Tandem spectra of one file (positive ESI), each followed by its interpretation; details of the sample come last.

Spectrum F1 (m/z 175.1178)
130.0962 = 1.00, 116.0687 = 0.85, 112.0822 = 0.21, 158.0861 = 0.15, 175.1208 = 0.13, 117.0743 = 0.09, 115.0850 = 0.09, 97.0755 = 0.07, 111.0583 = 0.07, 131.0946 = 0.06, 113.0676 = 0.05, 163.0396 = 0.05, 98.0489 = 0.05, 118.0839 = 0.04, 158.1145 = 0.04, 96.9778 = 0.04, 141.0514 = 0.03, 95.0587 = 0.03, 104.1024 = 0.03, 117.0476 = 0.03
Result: [M+H]+ of C6H14N4O2, probably Arginine, NC(N)=NCCCC(N)C(=O)O. Likely class: Carboxylic acids and derivatives. Observed at 16 s.
Possible structures for C6H14N4O2 [M+H]+ (probability): 0.80 Arginine, NC(N)=NCCCC(N)C(=O)O; 0.20 not listed
Assigned peaks: m/z 97.0755 C5H9N2+ (CH6N2O2 lost); m/z 115.0850 C5H11N2O+ (CH4N2O lost); m/z 130.0962 C5H12N3O+ (CH3NO lost)

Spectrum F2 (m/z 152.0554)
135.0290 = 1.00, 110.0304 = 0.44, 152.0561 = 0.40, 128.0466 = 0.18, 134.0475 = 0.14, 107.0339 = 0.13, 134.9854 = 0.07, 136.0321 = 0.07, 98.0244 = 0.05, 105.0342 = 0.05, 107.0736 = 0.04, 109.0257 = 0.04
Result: Composition C5H6N5O+; not identified further. A better scan would help confirm this. Observed at 26 s.
Assigned peaks: m/z 107.0339 C4H3N4+ (CH3NO lost); m/z 135.0290 C5H3N4O+ (NH3 lost); m/z 152.0561 precursor

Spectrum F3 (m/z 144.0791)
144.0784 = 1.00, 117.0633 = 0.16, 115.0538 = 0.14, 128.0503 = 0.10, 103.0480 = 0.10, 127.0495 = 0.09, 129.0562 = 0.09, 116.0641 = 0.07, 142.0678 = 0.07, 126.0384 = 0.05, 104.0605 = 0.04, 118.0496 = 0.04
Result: Best ion formula, uncertain: C10H10N+. Observed at 94 s.

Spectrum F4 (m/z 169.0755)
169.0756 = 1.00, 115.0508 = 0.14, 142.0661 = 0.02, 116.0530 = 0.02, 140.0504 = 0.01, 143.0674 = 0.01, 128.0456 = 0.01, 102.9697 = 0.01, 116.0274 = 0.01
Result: Composition C11H9N2+; not identified further. A better scan would help confirm this. Observed at 151 s.

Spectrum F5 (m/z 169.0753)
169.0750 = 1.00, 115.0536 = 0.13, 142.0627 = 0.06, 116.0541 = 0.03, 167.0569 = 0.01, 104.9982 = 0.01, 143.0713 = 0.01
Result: [M+H]+ of C11H8N2; best candidate, uncertain: Norharman, c1ccc2c(c1)[nH]c1cnccc12. Likely class: Indoles and derivatives. A better scan would help confirm this. Observed at 153 s.
Possible structures for C11H8N2 [M+H]+ (probability): 0.58 Norharman, c1ccc2c(c1)[nH]c1cnccc12; 0.04 Carboline, c1ccc2c(c1)[nH]c1ncccc12; 0.38 not listed
Assigned peaks: m/z 115.0536 C9H7+ (C2H2N2 lost); m/z 169.0750 precursor

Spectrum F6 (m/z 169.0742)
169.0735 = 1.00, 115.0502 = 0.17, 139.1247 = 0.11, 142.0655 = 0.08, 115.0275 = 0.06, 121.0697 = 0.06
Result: C11H9N2+; most likely C11H8N2 as [M+H]+. No structure assigned. Observed at 167 s.

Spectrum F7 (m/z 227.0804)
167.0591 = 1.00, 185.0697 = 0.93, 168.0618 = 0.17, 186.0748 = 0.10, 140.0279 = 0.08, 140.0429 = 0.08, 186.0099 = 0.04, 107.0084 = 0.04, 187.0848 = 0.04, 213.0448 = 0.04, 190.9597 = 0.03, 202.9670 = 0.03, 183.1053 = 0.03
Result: C13H11N2O2+; most likely C13H10N2O2 as [M+H]+. No structure assigned. A better scan would help confirm this. Observed at 209 s.
Possible structures for C13H10N2O2 [M+H]+ (probability): 0.41 methyl 9H-pyrido[3,4-b]indole-3-carboxylate, COC(=O)c1cc2c(cn1)[nH]c1ccccc12; 0.16 COC(=O)c1nccc2c1[nH]c1ccccc12; 0.43 not listed
Assigned peaks: m/z 167.0591 C11H7N2+ (C2H4O2 lost); m/z 185.0697 C11H9N2O+ (C2H2O lost)

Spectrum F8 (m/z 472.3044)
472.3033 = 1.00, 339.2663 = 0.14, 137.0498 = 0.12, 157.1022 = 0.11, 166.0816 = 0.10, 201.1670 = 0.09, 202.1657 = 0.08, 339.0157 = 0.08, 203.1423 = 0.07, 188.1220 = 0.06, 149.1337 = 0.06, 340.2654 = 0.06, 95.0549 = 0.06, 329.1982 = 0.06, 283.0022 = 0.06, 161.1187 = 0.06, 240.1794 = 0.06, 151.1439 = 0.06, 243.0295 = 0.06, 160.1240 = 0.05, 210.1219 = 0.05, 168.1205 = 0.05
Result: Best ion formula, uncertain: C26H43NNaO5+. A better scan would help confirm this. Observed at 269 s.

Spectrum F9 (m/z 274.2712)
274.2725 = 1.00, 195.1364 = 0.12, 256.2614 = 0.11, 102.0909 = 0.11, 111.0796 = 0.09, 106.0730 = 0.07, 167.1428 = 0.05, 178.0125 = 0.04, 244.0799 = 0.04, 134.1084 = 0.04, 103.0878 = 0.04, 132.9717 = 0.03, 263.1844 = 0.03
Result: Best ion formula, uncertain: C16H36NO2+. A better scan would help confirm this. Observed at 289 s.

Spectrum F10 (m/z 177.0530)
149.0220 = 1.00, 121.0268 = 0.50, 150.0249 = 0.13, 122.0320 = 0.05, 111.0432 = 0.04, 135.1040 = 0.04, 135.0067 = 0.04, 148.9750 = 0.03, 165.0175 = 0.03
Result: [M+H-H2O]+ of C10H10O4; best candidate, uncertain: Monoethyl phthalate, CCOC(=O)c1ccccc1C(=O)O. Likely class: Benzene and substituted derivatives. Observed at 294 s.
Possible structures for C10H10O4 [M+H-H2O]+ (probability): 0.60 Monoethyl phthalate, CCOC(=O)c1ccccc1C(=O)O; 0.40 not listed
Assigned peaks: m/z 121.0268 C7H5O2+ (C3H4O lost); m/z 149.0220 C8H5O3+ (C2H4 lost)

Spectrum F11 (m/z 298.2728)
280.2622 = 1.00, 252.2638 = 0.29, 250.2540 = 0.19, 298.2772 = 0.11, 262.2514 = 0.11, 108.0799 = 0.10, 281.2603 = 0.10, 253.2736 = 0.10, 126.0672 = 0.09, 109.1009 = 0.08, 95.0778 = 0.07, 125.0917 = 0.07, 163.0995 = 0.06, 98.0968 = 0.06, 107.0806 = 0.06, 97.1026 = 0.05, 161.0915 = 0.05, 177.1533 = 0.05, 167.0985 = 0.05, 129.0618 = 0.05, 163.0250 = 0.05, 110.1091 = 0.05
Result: C18H36NO2+; most likely C18H35NO2 as [M+H]+. No structure assigned. Observed at 305 s.
Possible structures for C18H35NO2 [M+H]+ (probability): 0.23 Cassine, CC(=O)CCCCCCCCCCC1CCC(O)C(C)N1; 0.77 not listed
Assigned peaks: m/z 98.0968 C6H12N+; m/z 108.0799 C7H10N+; m/z 109.1009 C8H13+; m/z 250.2540 C17H32N+ (CH4O2 lost); m/z 262.2514 C18H32N+ (2 H2O lost); m/z 280.2622 C18H34NO+ (H2O lost)

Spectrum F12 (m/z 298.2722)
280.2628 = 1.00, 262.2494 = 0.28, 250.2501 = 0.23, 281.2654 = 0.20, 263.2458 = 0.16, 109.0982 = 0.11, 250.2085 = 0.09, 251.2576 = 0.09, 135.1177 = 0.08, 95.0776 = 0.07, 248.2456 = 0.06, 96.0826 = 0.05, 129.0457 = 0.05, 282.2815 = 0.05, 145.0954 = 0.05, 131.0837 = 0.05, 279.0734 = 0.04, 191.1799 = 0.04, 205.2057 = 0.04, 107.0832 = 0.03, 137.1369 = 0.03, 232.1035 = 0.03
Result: C18H36NO2+; most likely C18H35NO2 as [M+H]+. No structure assigned. A better scan would help confirm this. Observed at 308 s.
Assigned peaks: m/z 131.0837 C10H11+; m/z 135.1177 C10H15+; m/z 250.2501 C17H32N+ (CH4O2 lost); m/z 262.2494 C18H32N+ (2 H2O lost); m/z 280.2628 C18H34NO+ (H2O lost)

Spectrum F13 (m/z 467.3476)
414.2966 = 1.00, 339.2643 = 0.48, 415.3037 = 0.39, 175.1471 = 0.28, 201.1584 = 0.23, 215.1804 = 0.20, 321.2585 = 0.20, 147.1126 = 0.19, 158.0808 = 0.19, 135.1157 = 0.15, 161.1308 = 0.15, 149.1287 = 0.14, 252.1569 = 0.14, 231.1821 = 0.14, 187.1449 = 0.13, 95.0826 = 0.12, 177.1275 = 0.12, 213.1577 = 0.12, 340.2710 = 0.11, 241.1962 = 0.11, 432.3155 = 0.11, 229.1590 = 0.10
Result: [M+NH4]+ of C26H43NO5; probably Glycoursodeoxycholic acid, CC(CCC(=O)NCC(=O)O)C1CCC2C3C(O)CC4CC(O)CCC4(C)C3CCC12C or a near isomer. Likely class: Steroids and steroid derivatives. Observed at 309 s.
Assigned peaks: m/z 135.1157 C10H15+; m/z 147.1126 C6H15N2O2+; m/z 149.1287 C6H17N2O2+; m/z 158.0808 C7H12NO3+; m/z 161.1308 C12H17+; m/z 175.1471 C13H19+; m/z 177.1275 C12H17O+; m/z 187.1449 C9H19N2O2+; m/z 201.1584 C10H21N2O2+; m/z 213.1577 C11H21N2O2+; m/z 215.1804 C16H23+; m/z 229.1590 C16H21O+; m/z 241.1962 C18H25+; m/z 252.1569 C14H22NO3+; m/z 321.2585 C24H33+; m/z 414.2966 C26H40NO3+ (2 H2O + NH3 lost)

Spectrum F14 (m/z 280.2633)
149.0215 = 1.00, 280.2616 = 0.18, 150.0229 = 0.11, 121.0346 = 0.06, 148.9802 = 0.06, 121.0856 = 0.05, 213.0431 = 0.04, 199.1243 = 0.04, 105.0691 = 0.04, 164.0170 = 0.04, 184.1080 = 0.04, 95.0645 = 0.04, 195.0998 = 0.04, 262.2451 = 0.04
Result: Composition C18H34NO+; not identified further. A better scan would help confirm this. Some main peaks are unassigned, so the spectrum may be mixed. Observed at 311 s.

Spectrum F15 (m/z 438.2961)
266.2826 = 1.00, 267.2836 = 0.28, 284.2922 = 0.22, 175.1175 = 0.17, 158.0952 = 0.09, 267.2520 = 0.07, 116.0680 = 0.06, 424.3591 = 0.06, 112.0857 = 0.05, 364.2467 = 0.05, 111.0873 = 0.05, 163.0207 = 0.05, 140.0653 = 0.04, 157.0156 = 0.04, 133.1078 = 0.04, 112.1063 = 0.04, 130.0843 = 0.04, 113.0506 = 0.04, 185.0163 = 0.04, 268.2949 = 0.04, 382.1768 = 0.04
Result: Probably LPE O-16:1, C21H44NO6P, as [M+H]+. A better scan would help confirm this. Observed at 366 s.
Assigned peaks: m/z 158.0952 C11H12N+; m/z 266.2826 C18H36N+; m/z 284.2922 C18H38NO+

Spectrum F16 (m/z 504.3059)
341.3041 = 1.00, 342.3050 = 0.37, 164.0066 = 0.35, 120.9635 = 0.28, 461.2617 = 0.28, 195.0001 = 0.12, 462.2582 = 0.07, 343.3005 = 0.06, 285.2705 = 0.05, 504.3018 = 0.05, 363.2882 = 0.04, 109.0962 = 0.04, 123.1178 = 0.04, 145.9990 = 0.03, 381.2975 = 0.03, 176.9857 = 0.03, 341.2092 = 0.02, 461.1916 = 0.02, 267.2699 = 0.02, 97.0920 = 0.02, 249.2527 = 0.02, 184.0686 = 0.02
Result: Probably LPE 18:0, C23H48NO7P, as [M+Na]+. Observed at 377 s.
Assigned peaks: m/z 164.0066 C2H8NNaO4P+; m/z 341.3041 C21H41O3+; m/z 461.2617 C21H43NaO7P+ (C2H5N lost); m/z 462.2582 C20H42NNaO7P+ (C3H6 lost); m/z 504.3018 precursor

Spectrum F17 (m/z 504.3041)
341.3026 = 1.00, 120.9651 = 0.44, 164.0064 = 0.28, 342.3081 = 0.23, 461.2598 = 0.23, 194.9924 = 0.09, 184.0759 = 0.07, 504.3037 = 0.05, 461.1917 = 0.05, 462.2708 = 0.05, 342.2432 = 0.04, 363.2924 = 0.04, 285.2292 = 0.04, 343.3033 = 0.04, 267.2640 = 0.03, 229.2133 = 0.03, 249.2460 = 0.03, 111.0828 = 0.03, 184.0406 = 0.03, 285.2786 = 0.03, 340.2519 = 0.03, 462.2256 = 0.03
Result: Probably LPE 18:0, C23H48NO7P, as [M+Na]+. Observed at 379 s.
Assigned peaks: m/z 164.0064 C2H8NNaO4P+; m/z 184.0759 C12H10NO+; m/z 341.3026 C21H41O3+; m/z 461.2598 C21H43NaO7P+ (C2H5N lost); m/z 504.3037 precursor

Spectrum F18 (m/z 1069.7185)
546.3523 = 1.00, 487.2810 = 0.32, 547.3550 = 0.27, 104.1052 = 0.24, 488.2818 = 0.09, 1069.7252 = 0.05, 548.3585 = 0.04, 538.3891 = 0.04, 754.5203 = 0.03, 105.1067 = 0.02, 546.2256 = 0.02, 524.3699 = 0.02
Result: Composition C52H108N2NaO14P2+; not identified further. Some main peaks are unassigned, so the spectrum may be mixed. Observed at 388 s.

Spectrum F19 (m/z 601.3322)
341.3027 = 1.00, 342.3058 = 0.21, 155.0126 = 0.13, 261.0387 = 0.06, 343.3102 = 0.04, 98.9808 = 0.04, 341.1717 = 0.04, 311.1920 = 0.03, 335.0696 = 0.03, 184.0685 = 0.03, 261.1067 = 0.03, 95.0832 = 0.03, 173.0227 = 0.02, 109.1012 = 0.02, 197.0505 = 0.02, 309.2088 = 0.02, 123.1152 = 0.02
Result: Probably LPI 18:0, C27H53O12P, as [M+H]+. Observed at 404 s.
Assigned peaks: m/z 261.0387 C13H9O6+; m/z 341.3027 C21H41O3+

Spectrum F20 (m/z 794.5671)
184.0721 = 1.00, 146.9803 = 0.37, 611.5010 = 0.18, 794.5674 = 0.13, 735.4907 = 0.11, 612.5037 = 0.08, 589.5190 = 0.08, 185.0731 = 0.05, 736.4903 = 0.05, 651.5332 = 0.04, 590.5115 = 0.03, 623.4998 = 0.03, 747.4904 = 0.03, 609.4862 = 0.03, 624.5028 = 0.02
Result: C45H81NO8P+; most likely C45H80NO8P as [M+H]+. No structure assigned. A better scan would help confirm this. Observed at 467 s.
Assigned peaks: m/z 184.0721 C5H15NO4P+; m/z 589.5190 C38H69O4+; m/z 735.4907 C42H72O8P+ (C3H9N lost); m/z 736.4903 C41H71NO8P+ (C4H10 lost); m/z 794.5674 precursor

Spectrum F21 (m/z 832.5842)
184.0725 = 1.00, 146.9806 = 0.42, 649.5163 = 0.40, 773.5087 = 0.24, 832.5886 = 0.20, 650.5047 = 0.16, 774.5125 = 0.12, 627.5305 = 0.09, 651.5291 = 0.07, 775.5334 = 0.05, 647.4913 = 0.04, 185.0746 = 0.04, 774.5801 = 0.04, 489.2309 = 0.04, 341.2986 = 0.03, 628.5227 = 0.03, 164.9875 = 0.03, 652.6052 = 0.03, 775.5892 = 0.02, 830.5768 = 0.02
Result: Best ion formula, uncertain: C46H84NNaO8P+. Likely class: Glycerophospholipids. Observed at 499 s.
Assigned peaks: m/z 146.9806 C2H5NaO4P+; m/z 773.5087 C43H75NaO8P+ (C3H9N lost)

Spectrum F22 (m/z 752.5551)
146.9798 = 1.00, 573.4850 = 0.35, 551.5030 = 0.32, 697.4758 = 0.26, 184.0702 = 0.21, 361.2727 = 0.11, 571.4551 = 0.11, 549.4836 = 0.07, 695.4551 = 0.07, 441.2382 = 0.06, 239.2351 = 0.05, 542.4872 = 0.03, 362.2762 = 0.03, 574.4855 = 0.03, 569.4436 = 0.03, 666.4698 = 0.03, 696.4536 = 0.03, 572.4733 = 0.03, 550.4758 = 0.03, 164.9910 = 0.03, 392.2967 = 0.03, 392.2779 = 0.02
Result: Best ion formula, uncertain: C43H79NO7P+. Observed at 523 s.

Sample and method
Source given for the study: animalia
Mass spectrometer: maXis
Preparation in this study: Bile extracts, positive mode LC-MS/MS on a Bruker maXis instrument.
Method: positive mode LC-MS/MS, maXis
Material: bile
Project: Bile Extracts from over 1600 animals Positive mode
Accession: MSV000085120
